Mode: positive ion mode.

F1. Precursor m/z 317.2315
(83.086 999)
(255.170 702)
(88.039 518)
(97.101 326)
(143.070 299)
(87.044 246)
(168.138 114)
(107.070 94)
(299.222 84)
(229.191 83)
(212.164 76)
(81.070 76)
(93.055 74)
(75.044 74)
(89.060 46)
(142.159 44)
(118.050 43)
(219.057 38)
Best ion formula, uncertain: C17H33O5+. tR 4.5 min.

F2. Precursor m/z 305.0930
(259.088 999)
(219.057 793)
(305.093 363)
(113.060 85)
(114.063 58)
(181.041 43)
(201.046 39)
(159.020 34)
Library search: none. Candidate ion formulas, none certain: C16H18O4P+ (score 0.46, explains 93%); C15H14FN2O4+ (score 0.44, explains 93%). Losses from the precursor: CH2O2 to 259.088. Fragments with one fitting formula: 113.060 C6H9O2+. tR 4.5 min.

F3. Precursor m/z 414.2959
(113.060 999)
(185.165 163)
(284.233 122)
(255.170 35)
Best ion formula, uncertain: C21H40N3O5+. tR 4.4 min.

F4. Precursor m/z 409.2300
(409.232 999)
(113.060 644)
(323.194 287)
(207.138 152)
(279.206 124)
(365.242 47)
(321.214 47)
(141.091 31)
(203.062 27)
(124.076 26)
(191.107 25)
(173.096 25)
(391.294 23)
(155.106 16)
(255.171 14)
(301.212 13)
Fragments: 323.194 C15H28N2NaO4+, 279.206 C16H27N2O2+, 207.138 C13H19O2+, 113.060 C6H9O2+. Likely formula C19H34N2O6 ([M+Na]+, ion C19H34N2NaO6+). Likely class: Carboxylic acids and derivatives. tR 4.5 min.

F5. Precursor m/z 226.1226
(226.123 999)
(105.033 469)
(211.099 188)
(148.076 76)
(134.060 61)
Likely [4-(dimethylamino)phenyl]-phenylmethanone, CN(C)c1ccc(C(=O)c2ccccc2)cc1 (C15H15NO, [M+H]+). Likely class: Benzene and substituted derivatives. tR 4.5 min.
Ranked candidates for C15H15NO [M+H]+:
  0.72 [4-(dimethylamino)phenyl]-phenylmethanone, CN(C)c1ccc(C(=O)c2ccccc2)cc1
  0.28 other

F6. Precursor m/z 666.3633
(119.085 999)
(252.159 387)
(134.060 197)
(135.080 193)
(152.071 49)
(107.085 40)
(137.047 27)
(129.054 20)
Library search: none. Candidate ion formulas, none certain: C38H52NO9+ (score 0.55, explains 100%). If right, neutral C38H51NO9, [M+H]+. Fragments with one fitting formula: 135.080 C9H11O+, 119.085 C9H11+. tR 4.5 min.

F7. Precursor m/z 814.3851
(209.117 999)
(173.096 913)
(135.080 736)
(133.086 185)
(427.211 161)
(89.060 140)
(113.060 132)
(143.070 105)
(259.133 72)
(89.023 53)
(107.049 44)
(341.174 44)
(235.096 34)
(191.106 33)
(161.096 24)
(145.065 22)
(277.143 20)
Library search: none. No formula scored well. Fragments with one fitting formula: 143.070 C7H11O3+, 135.080 C9H11O+, 133.086 C6H13O3+, 113.060 C6H9O2+, 89.060 C4H9O2+, 89.023 C3H5O3+. Commonly read as 133.086 (polyethylene glycol unit), though other structures fit. tR 4.4 min.

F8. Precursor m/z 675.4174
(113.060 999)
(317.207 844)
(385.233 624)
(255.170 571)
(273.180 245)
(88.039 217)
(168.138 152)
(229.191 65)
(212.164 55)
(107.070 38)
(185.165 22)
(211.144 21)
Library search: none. Candidate ion formulas, none certain: C32H59N4O11+ (score 0.13, explains 98%). Fragments with one fitting formula: 168.138 C10H18NO+, 113.060 C6H9O2+, 88.039 C3H6NO2+. tR 4.5 min.

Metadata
Organism: Homo sapiens
Acquired on: Q Exactive
This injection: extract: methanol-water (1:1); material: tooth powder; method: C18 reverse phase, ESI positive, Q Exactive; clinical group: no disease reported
Study: phase2 1000 teeth
Tags: Teeth, Stains
Accession: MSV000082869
